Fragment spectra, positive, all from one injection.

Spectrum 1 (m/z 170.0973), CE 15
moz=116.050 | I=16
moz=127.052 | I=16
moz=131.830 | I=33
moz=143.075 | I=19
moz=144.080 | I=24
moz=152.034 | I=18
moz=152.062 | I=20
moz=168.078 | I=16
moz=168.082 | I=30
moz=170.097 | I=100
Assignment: Ion formula probably C12H12N+. Some main peaks are unassigned, so the spectrum may be mixed. Retention time: 764 s.

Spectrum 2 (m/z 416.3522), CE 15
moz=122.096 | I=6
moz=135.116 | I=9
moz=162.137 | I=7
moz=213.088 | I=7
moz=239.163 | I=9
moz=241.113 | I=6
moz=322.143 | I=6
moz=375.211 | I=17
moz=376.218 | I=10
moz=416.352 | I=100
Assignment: Formula: undetermined. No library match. Retention time: 371 s.

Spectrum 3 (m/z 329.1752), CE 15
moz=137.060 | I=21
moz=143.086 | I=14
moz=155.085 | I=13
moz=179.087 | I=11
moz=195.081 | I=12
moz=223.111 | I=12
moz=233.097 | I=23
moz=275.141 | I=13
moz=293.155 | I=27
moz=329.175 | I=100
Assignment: Ion C20H25O4+, likely [M+H]+ of C20H24O4; structure open. Retention time: 360 s.
Fragment ions: m/z 329.175 precursor | m/z 293.155 C20H21O2+ (loss of 2 H2O) | m/z 233.097 C17H13O+ (loss of C3H12O3) | m/z 223.111 C16H15O+ | m/z 195.081 C14H11O+ | m/z 179.087 C14H11+ | m/z 155.085 C12H11+ | m/z 143.086 C11H11+ | m/z 137.060 C8H9O2+

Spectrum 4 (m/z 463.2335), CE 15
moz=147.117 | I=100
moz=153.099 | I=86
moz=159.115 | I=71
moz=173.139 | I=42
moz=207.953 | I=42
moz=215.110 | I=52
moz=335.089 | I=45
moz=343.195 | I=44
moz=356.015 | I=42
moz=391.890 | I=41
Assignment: Ion formula probably C25H35O8+. A better scan would help confirm this. Some main peaks are unassigned, so the spectrum may be mixed. Retention time: 458 s.

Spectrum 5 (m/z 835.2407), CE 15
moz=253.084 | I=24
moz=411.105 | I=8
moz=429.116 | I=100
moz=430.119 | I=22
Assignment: Ion formula probably C40H44NaO18+. Retention time: 391 s.

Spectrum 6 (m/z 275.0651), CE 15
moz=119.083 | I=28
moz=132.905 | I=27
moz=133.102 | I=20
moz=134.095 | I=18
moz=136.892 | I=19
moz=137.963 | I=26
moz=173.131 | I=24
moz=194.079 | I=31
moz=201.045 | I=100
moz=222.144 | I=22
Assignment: Formula: undetermined. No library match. Retention time: 441 s.

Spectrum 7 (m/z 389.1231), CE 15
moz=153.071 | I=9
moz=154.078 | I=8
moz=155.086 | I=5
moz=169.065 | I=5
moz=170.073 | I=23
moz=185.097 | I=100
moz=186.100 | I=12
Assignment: Ion formula probably C20H21O8+. Retention time: 390 s.
Fragment ions: m/z 185.097 C13H13O+ | m/z 169.065 C12H9O+ | m/z 155.086 C12H11+ | m/z 153.071 C12H9+

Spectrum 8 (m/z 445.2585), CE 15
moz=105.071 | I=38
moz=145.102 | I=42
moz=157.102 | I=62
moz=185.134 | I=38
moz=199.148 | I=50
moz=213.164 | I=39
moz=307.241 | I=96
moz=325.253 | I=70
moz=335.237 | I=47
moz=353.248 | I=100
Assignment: Candidate ion formulas, none certain: C26H37O6+ 0.57; C19H42O9P+ 0.23. If C26H37O6+: fragment formulas: 353.248 C24H33O2+, 335.237 C24H31O+, 325.253 C23H33O+, 307.241 C23H31+, 213.164 C16H21+, 199.148 C15H19+, 185.134 C14H17+, 157.102 C12H13+, 145.102 C11H13+, 105.071 C8H9+. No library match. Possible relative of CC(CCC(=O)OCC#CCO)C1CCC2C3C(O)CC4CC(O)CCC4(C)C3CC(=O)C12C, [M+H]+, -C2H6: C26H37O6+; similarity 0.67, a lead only. Retention time: 405 s.

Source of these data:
Acquired on: Waters SYNAPT G2-S
